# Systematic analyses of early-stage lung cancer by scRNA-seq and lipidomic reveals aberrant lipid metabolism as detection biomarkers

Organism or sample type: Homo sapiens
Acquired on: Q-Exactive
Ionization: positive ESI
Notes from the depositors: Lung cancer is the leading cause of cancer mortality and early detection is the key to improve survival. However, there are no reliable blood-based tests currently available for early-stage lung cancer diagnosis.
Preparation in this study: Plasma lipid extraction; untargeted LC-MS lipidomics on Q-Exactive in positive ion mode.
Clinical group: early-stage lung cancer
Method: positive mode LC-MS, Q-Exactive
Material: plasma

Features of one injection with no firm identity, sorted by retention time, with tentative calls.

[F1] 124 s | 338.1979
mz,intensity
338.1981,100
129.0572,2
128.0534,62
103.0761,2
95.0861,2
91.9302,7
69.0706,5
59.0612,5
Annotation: Low-mass fragments fit 69.0706 C5H9+, 59.0612 C2H7N2+.

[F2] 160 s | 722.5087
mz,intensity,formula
719.5670,5,
706.4764,5,C36H68NO12+ (loss of CH4)
705.4835,5,C37H69O12+ (loss of NH3)
696.4473,4,
691.4176,5,
485.3488,4,
460.4836,4,
395.6845,4,
384.1180,4,C13H22NO12+
360.3318,4,
254.9647,4,
212.9418,4,
184.0744,6,
178.8879,4,
177.1125,14,C8H17O4+
168.1071,4,
133.0864,53,C6H13O3+
131.0712,6,C6H11O3+
91.9294,20,
89.0605,100,C4H9O2+
87.0447,23,C4H7O2+
67.0290,3,
59.0613,44,
Annotation: Likely formula C37H68O12 ([M+NH4]+, ion C37H72NO12+). This scan alone may not settle the call.
Ranked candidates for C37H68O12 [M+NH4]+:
36% CCCCCCCCCc1ccc(OCCOCCOCCOCCOCCOCCOCCOCCOCCOCCOCCO)cc1
64% other

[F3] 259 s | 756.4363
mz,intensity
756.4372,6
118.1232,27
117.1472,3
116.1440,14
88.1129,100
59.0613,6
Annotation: Low-mass fragments fit 118.1232 C6H16NO+, 116.1440 C7H18N+, 88.1129 C5H14N+, 59.0613 C2H7N2+.

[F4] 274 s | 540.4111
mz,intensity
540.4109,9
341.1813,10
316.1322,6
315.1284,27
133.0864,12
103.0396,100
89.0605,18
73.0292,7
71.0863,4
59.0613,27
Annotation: Low-mass fragments fit 103.0396 C4H7O3+, 89.0605 C4H9O2+, 73.0292 C3H5O2+, 59.0613 C2H7N2+. Often a marker: 89.0605 (polyethylene glycol unit); isomers are possible.

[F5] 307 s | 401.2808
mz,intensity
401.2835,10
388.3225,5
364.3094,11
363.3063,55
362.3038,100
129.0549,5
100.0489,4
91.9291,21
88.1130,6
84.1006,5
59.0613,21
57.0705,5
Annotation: Low-mass fragments fit 88.1130 C5H14N+, 59.0613 C2H7N2+, 57.0705 C4H9+.

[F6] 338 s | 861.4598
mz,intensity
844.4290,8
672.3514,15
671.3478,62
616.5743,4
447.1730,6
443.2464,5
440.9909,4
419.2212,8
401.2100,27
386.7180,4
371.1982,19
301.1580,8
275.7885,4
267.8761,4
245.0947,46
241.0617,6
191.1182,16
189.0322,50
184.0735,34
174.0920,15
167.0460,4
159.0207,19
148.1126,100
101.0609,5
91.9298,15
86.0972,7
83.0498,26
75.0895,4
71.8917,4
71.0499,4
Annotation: Low-mass fragments fit 148.1126 C10H14N+, 86.0972 C5H12N+.

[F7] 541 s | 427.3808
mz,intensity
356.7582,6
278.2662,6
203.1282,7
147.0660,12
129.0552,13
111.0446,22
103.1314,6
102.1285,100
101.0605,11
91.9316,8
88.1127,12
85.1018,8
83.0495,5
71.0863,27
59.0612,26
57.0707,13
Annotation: Low-mass fragments fit 102.1285 C6H16N+, 88.1127 C5H14N+, 85.1018 C6H13+, 71.0863 C5H11+, 59.0612 C2H7N2+, 57.0707 C4H9+. Ranked ion formulas (unconfirmed): C27H47N4+, score 0.13.

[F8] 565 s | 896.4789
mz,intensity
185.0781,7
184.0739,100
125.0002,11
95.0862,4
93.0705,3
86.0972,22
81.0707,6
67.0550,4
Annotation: Low-mass fragments fit 86.0972 C5H12N+, 81.0707 C6H9+.

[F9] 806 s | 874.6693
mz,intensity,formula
874.6711,5,C52H93NO7P+ precursor
185.0776,7,
184.0739,100,
125.0004,11,C2H6O4P+
95.0862,7,C7H11+
86.0973,18,C5H12N+
81.0707,9,C6H9+
69.0710,3,
67.0552,7,C5H7+
Annotation: Likely formula C52H92NO7P ([M+H]+, ion C52H93NO7P+). This scan alone may not settle the call.
